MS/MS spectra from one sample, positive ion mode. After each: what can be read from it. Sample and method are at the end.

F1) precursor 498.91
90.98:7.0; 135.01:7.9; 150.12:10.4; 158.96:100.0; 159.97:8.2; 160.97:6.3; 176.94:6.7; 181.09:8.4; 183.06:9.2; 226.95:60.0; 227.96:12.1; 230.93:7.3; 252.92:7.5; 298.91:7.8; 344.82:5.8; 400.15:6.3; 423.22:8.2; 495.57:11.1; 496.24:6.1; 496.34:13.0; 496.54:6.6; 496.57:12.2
Likely inorganic or metal-containing ion. Confidence 0.80. Retention 657 s.

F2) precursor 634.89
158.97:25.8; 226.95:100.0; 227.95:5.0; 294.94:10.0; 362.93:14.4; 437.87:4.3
Likely inorganic or metal-containing ion. Confidence 0.80. Retention 705 s.

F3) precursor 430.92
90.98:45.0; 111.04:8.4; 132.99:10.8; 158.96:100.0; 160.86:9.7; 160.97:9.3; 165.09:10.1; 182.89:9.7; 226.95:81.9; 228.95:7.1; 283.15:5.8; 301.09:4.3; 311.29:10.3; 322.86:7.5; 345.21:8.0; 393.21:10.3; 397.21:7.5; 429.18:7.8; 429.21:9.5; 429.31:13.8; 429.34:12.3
Likely inorganic or metal-containing ion. A better scan would help confirm this. Confidence 0.78. Retention 597 s.

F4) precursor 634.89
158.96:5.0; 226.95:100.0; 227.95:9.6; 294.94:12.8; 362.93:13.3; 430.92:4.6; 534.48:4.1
Likely inorganic or metal-containing ion. Confidence 0.80. Retention 671 s.

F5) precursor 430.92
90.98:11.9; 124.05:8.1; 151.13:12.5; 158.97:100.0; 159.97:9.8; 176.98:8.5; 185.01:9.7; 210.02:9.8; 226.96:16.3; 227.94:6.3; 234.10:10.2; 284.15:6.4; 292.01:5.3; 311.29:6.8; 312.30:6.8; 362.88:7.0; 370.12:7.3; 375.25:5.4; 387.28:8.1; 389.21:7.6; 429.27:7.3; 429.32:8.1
Likely inorganic or metal-containing ion. A better scan would help confirm this. Confidence 0.62. Retention 628 s.

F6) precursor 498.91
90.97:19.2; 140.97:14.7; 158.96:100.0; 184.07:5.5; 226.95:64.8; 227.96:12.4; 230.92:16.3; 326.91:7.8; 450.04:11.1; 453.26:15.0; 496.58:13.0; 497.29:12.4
Likely inorganic or metal-containing ion. Confidence 0.80. Retention 557 s.

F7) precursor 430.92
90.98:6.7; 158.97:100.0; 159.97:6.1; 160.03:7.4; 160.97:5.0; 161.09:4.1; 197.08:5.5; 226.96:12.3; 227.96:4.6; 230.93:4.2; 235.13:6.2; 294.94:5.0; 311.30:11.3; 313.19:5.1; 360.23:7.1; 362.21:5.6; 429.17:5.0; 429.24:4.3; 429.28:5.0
Likely inorganic or metal-containing ion. A better scan would help confirm this. Confidence 0.68. Retention 695 s.

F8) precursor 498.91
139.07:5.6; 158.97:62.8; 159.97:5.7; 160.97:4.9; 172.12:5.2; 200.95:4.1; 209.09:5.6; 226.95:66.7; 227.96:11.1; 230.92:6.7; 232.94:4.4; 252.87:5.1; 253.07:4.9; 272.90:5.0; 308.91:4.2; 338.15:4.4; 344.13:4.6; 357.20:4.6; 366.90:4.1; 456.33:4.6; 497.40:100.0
Likely inorganic or metal-containing ion. A better scan would help confirm this. Confidence 0.67. Retention 589 s.

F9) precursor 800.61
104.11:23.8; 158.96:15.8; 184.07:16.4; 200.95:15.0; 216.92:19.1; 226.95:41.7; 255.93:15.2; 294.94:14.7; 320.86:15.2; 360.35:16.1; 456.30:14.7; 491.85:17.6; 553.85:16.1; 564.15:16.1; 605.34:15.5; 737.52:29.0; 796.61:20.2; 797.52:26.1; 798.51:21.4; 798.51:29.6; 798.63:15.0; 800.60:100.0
Best ion formula, uncertain: C45H87NO8P+. Retention 593 s.

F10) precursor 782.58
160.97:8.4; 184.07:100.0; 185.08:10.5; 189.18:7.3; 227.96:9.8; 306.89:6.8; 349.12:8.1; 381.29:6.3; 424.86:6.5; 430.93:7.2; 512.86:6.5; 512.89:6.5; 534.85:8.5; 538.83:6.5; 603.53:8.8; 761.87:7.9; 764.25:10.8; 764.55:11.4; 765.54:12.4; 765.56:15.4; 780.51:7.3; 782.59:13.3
A weak lead: PC 36:4, C44H80NO8P, [M+H]+. A better scan would help confirm this. Confidence 0.64. Retention 547 s.

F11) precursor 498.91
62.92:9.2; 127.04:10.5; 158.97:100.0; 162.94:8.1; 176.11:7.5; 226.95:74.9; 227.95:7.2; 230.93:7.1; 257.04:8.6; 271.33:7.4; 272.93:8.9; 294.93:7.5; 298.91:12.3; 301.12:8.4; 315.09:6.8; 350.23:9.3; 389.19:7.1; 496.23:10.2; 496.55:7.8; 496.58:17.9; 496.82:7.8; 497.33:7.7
Likely inorganic or metal-containing ion. A better scan would help confirm this. Confidence 0.64. Retention 691 s.

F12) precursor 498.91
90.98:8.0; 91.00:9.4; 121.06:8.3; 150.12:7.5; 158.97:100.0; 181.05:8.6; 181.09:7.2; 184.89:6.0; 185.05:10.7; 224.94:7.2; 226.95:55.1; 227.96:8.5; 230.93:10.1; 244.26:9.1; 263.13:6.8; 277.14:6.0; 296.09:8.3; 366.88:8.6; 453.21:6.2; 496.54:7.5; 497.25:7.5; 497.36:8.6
Likely inorganic or metal-containing ion. A better scan would help confirm this. Confidence 0.70. Retention 625 s.

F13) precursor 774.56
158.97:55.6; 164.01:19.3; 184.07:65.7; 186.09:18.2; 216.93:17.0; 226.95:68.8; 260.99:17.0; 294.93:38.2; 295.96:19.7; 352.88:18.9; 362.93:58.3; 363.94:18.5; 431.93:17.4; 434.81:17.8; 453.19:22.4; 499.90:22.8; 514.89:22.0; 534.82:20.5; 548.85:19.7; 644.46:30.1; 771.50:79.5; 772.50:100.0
Best ion formula, uncertain: C42H81NO9P+. Retention 587 s.

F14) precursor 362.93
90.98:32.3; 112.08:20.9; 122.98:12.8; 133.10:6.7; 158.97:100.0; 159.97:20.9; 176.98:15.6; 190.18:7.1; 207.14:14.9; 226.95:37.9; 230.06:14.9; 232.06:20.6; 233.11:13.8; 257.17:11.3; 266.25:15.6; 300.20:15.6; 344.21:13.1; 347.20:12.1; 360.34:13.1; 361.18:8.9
Likely inorganic or metal-containing ion. A better scan would help confirm this. Confidence 0.78. Retention 640 s.

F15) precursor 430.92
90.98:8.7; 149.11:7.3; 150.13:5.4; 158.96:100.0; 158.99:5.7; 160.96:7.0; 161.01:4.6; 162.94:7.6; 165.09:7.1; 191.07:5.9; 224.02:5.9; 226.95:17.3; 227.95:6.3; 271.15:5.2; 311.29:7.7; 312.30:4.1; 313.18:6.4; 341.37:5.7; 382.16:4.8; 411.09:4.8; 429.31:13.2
Likely inorganic or metal-containing ion. A better scan would help confirm this. Confidence 0.76. Retention 663 s.

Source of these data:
Species: Acropora yongei
Mass spectrometer: maXis
Study design: Acropora yongei corals were examined for changes in platelet-activating factor (PAF) and related lipids under tissue growth, shading versus higher UV light, and competitive interactions.
This injection: material: coral tissue extract; method: C18 UPLC, positive ESI, maXis Q-TOF; extract: 70% methanol
Data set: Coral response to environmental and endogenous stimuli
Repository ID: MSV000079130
